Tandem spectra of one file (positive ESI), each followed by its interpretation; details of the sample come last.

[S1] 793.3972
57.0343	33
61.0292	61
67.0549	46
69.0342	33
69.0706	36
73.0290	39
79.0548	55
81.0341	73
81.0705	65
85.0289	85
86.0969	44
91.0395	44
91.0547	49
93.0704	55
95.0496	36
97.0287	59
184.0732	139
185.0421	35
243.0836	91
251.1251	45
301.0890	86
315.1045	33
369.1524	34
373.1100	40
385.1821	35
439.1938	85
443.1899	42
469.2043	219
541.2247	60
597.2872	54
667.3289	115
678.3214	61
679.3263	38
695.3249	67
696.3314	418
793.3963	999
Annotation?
Fragments with one fitting formula: 97.0287 C5H5O2+, 95.0496 C6H7O+, 93.0704 C7H9+, 91.0547 C7H7+, 91.0395 C3H7O3+, 86.0969 C5H12N+, 85.0289 C4H5O2+, 81.0705 C6H9+, 81.0341 C5H5O+, 79.0548 C6H7+, 73.0290 C3H5O2+, 69.0342 C4H5O+, 67.0549 C5H7+. No confident formula. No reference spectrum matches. Collision energy 27.5.

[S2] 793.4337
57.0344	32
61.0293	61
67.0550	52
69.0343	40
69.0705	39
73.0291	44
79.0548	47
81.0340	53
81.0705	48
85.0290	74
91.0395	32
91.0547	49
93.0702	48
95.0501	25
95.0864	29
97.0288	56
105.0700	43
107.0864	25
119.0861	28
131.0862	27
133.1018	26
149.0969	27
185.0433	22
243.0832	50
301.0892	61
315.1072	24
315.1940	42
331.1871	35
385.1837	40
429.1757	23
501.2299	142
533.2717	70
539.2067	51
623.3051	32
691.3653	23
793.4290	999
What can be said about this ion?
Fragments with one fitting formula: 149.0969 C10H13O+, 133.1018 C10H13+, 131.0862 C10H11+, 119.0861 C9H11+, 105.0700 C8H9+, 97.0288 C5H5O2+, 93.0702 C7H9+, 91.0547 C7H7+, 91.0395 C3H7O3+, 85.0290 C4H5O2+, 81.0705 C6H9+, 81.0340 C5H5O+, 79.0548 C6H7+, 73.0291 C3H5O2+, 69.0705 C5H9+. Often a marker: 91.0547 (benzyl or tropylium); isomers are possible. No confident formula. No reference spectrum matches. Collision energy 27.5.

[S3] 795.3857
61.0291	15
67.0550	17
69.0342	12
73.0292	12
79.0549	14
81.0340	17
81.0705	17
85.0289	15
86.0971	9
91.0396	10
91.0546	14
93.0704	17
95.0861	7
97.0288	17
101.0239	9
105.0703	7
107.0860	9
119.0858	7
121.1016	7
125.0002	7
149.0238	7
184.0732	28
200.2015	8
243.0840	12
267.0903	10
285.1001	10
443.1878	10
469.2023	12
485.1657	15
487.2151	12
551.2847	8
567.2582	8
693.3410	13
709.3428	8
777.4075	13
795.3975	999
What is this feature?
Fragments with one fitting formula: 121.1016 C9H13+, 119.0858 C9H11+, 107.0860 C8H11+, 105.0703 C8H9+, 101.0239 C4H5O3+, 97.0288 C5H5O2+, 95.0861 C7H11+, 93.0704 C7H9+, 91.0546 C7H7+, 91.0396 C3H7O3+, 86.0971 C5H12N+, 85.0289 C4H5O2+, 81.0705 C6H9+, 81.0340 C5H5O+, 79.0549 C6H7+, 69.0342 C4H5O+, 61.0291 C2H5O2+. Often a marker: 91.0546 (benzyl or tropylium); isomers are possible. No confident formula. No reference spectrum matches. Collision energy 27.5.

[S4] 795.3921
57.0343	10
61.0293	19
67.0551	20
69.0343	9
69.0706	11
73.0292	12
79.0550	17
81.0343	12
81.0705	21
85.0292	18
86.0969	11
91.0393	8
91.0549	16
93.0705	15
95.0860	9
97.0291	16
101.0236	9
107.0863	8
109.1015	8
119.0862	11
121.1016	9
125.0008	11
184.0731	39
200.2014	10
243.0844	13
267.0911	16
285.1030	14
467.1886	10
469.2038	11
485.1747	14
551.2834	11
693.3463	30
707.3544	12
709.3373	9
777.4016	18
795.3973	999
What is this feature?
Fragments with one fitting formula: 121.1016 C9H13+, 119.0862 C9H11+, 109.1015 C8H13+, 107.0863 C8H11+, 101.0236 C4H5O3+, 97.0291 C5H5O2+, 95.0860 C7H11+, 93.0705 C7H9+, 91.0549 C7H7+, 91.0393 C3H7O3+, 86.0969 C5H12N+, 81.0705 C6H9+, 69.0706 C5H9+. Often a marker: 91.0549 (benzyl or tropylium); isomers are possible. No confident formula. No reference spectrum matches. Collision energy 27.5.

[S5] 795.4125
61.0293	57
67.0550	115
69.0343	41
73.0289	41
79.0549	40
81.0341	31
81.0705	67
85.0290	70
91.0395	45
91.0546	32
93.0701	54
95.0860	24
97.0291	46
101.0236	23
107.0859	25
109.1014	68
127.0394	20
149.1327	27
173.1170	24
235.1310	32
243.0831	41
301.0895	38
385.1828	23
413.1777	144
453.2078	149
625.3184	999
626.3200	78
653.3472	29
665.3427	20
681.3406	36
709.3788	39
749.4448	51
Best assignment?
Fragments with one fitting formula: 109.1014 C8H13+, 93.0701 C7H9+, 85.0290 C4H5O2+, 81.0705 C6H9+. No confident formula. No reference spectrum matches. Collision energy 27.5.

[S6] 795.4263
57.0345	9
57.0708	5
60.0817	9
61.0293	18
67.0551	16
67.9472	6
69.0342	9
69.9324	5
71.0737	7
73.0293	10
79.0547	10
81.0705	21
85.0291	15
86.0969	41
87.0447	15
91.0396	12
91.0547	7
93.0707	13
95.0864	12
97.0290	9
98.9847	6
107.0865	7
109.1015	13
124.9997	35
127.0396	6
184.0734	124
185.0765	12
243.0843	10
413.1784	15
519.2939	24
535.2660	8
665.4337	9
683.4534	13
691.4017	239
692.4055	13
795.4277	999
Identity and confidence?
Fragments with one fitting formula: 109.1015 C8H13+, 91.0396 C3H7O3+, 87.0447 C4H7O2+, 86.0969 C5H12N+, 85.0291 C4H5O2+, 81.0705 C6H9+. No confident formula. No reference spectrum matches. Collision energy 27.5.

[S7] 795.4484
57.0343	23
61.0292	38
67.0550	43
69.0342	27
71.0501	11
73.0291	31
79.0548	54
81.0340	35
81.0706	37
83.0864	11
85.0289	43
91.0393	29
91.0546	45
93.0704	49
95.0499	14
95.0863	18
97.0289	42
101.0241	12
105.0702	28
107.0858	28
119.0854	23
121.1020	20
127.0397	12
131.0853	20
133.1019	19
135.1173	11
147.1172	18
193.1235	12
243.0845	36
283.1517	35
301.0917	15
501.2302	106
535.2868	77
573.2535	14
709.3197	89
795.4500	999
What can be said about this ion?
Tentative composition C40H68NaO14+. Collision energy 27.5.
Fragment ions: 57.0343 = C3H5O+; 61.0292 = C2H5O2+; 67.0550 = C5H7+; 69.0342 = C4H5O+; 71.0501 = C4H7O+; 73.0291 = C3H5O2+; 79.0548 = C6H7+; 81.0340 = C5H5O+; 81.0706 = C6H9+; 83.0864 = C6H11+; 85.0289 = C4H5O2+; 91.0393 = C3H7O3+; 91.0546 = C7H7+; 93.0704 = C7H9+; 95.0499 = C6H7O+; 95.0863 = C7H11+; 97.0289 = C5H5O2+; 101.0241 = C4H5O3+; 105.0702 = C8H9+; 107.0858 = C8H11+; 119.0854 = C9H11+; 121.1020 = C9H13+; 127.0397 = C6H7O3+; 131.0853 = C10H11+; 133.1019 = C10H13+; 135.1173 = C10H15+; 147.1172 = C11H15+; 193.1235 = C12H17O2+; 243.0845 = C9H16NaO6+; 283.1517 = C13H24NaO5+; 301.0917 = C13H17O8+; 501.2302 = C22H38NaO11+; 535.2868 = C27H44NaO9+; 795.4500 = C40H68NaO14+ (precursor)

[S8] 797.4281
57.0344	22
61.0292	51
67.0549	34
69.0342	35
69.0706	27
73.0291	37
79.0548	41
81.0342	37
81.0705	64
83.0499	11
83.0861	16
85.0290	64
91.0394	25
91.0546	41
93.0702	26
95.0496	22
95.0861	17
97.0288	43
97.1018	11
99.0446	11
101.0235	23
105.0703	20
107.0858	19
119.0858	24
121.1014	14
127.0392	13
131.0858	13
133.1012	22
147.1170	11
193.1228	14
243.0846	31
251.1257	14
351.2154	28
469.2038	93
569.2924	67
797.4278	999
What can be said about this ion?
Tentative composition C39H66NaO15+. Collision energy 27.5.
Fragment ions: 57.0344 = C3H5O+; 61.0292 = C2H5O2+; 67.0549 = C5H7+; 69.0342 = C4H5O+; 69.0706 = C5H9+; 73.0291 = C3H5O2+; 79.0548 = C6H7+; 81.0342 = C5H5O+; 81.0705 = C6H9+; 83.0499 = C5H7O+; 83.0861 = C6H11+; 85.0290 = C4H5O2+; 91.0394 = C3H7O3+; 91.0546 = C7H7+; 93.0702 = C7H9+; 95.0496 = C6H7O+; 95.0861 = C7H11+; 97.0288 = C5H5O2+; 97.1018 = C7H13+; 99.0446 = C5H7O2+; 101.0235 = C4H5O3+; 105.0703 = C8H9+; 107.0858 = C8H11+; 119.0858 = C9H11+; 121.1014 = C9H13+; 127.0392 = C6H7O3+; 131.0858 = C10H11+; 133.1012 = C10H13+; 147.1170 = C11H15+; 193.1228 = C12H17O2+; 243.0846 = C9H16NaO6+; 251.1257 = C12H20NaO4+; 351.2154 = C18H32NaO5+; 469.2038 = C21H34NaO10+; 569.2924 = C27H46NaO11+; 797.4278 = C39H66NaO15+ (precursor)

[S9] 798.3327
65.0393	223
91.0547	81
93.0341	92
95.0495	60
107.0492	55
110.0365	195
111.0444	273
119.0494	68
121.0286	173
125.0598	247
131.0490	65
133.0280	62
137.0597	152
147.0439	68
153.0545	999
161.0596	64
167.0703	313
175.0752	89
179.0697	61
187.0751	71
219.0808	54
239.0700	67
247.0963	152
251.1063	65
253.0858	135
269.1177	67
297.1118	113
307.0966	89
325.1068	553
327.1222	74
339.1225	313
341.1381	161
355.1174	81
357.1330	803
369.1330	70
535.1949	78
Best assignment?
Fragments with one fitting formula: 153.0545 C8H9O3+, 125.0598 C7H9O2+, 111.0444 C6H7O2+, 107.0492 C7H7O+, 95.0495 C6H7O+, 93.0341 C6H5O+, 91.0547 C7H7+, 65.0393 C5H5+. No confident formula. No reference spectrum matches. Collision energy 27.5.

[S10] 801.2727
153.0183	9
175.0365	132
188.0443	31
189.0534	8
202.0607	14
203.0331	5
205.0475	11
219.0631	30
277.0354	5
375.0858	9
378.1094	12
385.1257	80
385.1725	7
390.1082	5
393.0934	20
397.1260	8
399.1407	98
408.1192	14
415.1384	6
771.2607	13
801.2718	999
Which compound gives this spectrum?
[M+Na]+ of C41H46O15; best candidate, uncertain: COc1cc(C(O)C(CO)Oc2ccc(C(O)C(CO)Oc3c(OC)cc(C4Oc5c(OC)cc(C=CC=O)cc5C4CO)cc3OC)cc2OC)ccc1O. Collision energy 27.5.
Fragment ions: 153.0183 = C7H5O4+; 175.0365 = C8H8NaO3+; 188.0443 = C9H9NaO3+•; 189.0534 = C9H10NaO3+; 202.0607 = C10H11NaO3+•; 205.0475 = C9H10NaO4+; 219.0631 = C10H12NaO4+; 385.1257 = C19H22NaO7+; 385.1725 = C15H29O11+; 393.0934 = C20H18NaO7+; 397.1260 = C20H22NaO7+; 399.1407 = C20H24NaO7+; 408.1192 = C21H21NaO7+•; 771.2607 = C40H44NaO14+ (loss of CH2O); 801.2718 = C41H46NaO15+ (precursor)
Candidates for C41H46O15 [M+Na]+, with the chance of each: COc1cc(C(O)C(CO)Oc2ccc(C(O)C(CO)Oc3c(OC)cc(C4Oc5c(OC)cc(C=CC=O)cc5C4CO)cc3OC)cc2OC)ccc1O (0.62); not listed (0.38)

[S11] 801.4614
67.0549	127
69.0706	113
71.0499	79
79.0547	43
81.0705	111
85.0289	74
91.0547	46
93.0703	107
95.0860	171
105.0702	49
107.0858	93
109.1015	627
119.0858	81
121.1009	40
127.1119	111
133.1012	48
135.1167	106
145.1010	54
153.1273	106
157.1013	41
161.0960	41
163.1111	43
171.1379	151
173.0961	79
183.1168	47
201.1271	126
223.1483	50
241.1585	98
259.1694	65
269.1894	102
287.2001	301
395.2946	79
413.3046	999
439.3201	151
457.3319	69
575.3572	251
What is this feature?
Fragments with one fitting formula: 153.1273 C10H17O+, 145.1010 C11H13+, 135.1167 C10H15+, 127.1119 C8H15O+, 119.0858 C9H11+, 109.1015 C8H13+, 107.0858 C8H11+, 95.0860 C7H11+, 93.0703 C7H9+, 85.0289 C4H5O2+, 81.0705 C6H9+, 71.0499 C4H7O+, 69.0706 C5H9+, 67.0549 C5H7+. No confident formula. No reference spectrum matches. Collision energy 27.5.

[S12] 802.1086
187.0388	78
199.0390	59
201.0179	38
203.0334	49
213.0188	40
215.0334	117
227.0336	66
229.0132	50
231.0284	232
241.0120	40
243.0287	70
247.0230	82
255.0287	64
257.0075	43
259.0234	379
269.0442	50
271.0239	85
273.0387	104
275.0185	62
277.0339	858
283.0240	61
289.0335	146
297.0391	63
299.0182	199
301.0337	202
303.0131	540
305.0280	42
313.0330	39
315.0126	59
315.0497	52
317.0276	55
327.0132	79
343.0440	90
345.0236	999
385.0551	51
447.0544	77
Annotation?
[M+NH4]+ of C34H24O22; a weak lead is Casuariin, O=C1OCC(O)C(C2OC(=O)c3cc(O)c(O)c(O)c3-c3c(O)c(O)c(O)c4c3C(=O)OC2C4O)OC(=O)c2cc(O)c(O)c(O)c2-c2c1cc(O)c(O)c2O or something close to it. Likely class: Tannins. Collision energy 27.5.
Fragment ions: 187.0388 = C11H7O3+; 199.0390 = C12H7O3+; 203.0334 = C11H7O4+; 215.0334 = C12H7O4+; 227.0336 = C13H7O4+; 231.0284 = C12H7O5+; 243.0287 = C13H7O5+; 247.0230 = C12H7O6+; 259.0234 = C13H7O6+; 269.0442 = C15H9O5+; 273.0387 = C14H9O6+; 275.0185 = C13H7O7+; 277.0339 = C13H9O7+; 289.0335 = C14H9O7+; 297.0391 = C16H9O6+; 301.0337 = C15H9O7+; 315.0497 = C16H11O7+; 343.0440 = C17H11O8+; 345.0236 = C16H9O9+; 385.0551 = C19H13O9+

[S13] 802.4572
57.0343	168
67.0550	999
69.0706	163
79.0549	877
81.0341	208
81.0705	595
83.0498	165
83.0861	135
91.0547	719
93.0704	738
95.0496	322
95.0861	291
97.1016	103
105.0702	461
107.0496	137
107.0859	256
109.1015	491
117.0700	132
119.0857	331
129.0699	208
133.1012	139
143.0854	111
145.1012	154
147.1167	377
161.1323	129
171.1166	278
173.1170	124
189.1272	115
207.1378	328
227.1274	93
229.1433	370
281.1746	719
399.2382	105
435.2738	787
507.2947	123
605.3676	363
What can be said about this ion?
Fragments with one fitting formula: 171.1166 C13H15+, 161.1323 C12H17+, 147.1167 C11H15+, 145.1012 C11H13+, 143.0854 C11H11+, 133.1012 C10H13+, 129.0699 C10H9+, 119.0857 C9H11+, 117.0700 C9H9+, 109.1015 C8H13+, 107.0859 C8H11+, 107.0496 C7H7O+, 105.0702 C8H9+, 97.1016 C7H13+, 95.0861 C7H11+, 95.0496 C6H7O+, 93.0704 C7H9+, 91.0547 C7H7+, 83.0861 C6H11+, 83.0498 C5H7O+, 81.0705 C6H9+, 81.0341 C5H5O+, 79.0549 C6H7+, 69.0706 C5H9+. Often a marker: 91.0547 (benzyl or tropylium); isomers are possible. No confident formula. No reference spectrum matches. Collision energy 27.5.

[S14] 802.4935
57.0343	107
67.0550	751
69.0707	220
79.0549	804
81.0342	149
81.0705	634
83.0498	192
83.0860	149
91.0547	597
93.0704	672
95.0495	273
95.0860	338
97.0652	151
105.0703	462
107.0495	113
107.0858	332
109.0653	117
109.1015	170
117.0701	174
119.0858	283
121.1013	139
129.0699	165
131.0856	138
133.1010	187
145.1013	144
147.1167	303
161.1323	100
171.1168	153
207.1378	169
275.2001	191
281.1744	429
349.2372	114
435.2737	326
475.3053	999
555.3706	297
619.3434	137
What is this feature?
Fragments with one fitting formula: 171.1168 C13H15+, 161.1323 C12H17+, 147.1167 C11H15+, 145.1013 C11H13+, 133.1010 C10H13+, 131.0856 C10H11+, 129.0699 C10H9+, 121.1013 C9H13+, 119.0858 C9H11+, 117.0701 C9H9+, 109.1015 C8H13+, 109.0653 C7H9O+, 107.0858 C8H11+, 107.0495 C7H7O+, 105.0703 C8H9+, 97.0652 C6H9O+, 95.0860 C7H11+, 95.0495 C6H7O+, 93.0704 C7H9+, 91.0547 C7H7+, 83.0860 C6H11+, 83.0498 C5H7O+, 81.0705 C6H9+, 81.0342 C5H5O+, 79.0549 C6H7+, 67.0550 C5H7+. Often a marker: 91.0547 (benzyl or tropylium); isomers are possible. No confident formula. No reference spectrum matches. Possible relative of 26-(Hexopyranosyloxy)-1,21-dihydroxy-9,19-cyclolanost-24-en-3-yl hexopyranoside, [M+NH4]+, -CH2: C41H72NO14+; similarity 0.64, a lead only. Collision energy 27.5.

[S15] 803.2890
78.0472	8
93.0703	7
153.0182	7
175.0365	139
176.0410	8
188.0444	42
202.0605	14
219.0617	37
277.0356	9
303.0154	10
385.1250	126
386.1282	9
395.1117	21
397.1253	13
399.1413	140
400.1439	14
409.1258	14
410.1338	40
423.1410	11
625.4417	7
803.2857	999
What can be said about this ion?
C41H48NaO15+; most likely C41H48O15 as [M+Na]+. No structure assigned. Collision energy 27.5.
Fragment ions: 93.0703 = C7H9+; 153.0182 = C7H5O4+; 175.0365 = C8H8NaO3+; 188.0444 = C9H9NaO3+•; 202.0605 = C10H11NaO3+•; 277.0356 = C13H9O7+; 385.1250 = C19H22NaO7+; 397.1253 = C20H22NaO7+; 399.1413 = C20H24NaO7+; 409.1258 = C21H22NaO7+; 410.1338 = C21H23NaO7+•; 423.1410 = C22H24NaO7+; 803.2857 = C41H48NaO15+ (precursor)
Candidates for C41H48O15 [M+Na]+, with the chance of each: COc1cc(C(O)C(CO)Oc2ccc(C(O)C(CO)Oc3c(OC)cc(C4Oc5c(OC)cc(C=CCO)cc5C4CO)cc3OC)cc2OC)ccc1O (in silico) (0.21); not listed (0.79)

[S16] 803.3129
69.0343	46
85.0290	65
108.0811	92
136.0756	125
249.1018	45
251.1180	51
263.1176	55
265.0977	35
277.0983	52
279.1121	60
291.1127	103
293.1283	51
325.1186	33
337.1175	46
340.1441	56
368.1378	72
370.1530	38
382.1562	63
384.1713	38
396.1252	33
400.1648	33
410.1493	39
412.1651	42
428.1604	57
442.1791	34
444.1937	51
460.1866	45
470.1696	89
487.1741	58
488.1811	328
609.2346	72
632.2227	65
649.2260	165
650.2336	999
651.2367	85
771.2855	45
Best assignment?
Fragments with one fitting formula: 136.0756 C8H10NO+, 108.0811 C7H10N+, 85.0290 C4H5O2+. No confident formula. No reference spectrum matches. Collision energy 27.5.

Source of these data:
Source given for the study: Stachyurus yunnanensis
MS platform: Q Exactive
Study: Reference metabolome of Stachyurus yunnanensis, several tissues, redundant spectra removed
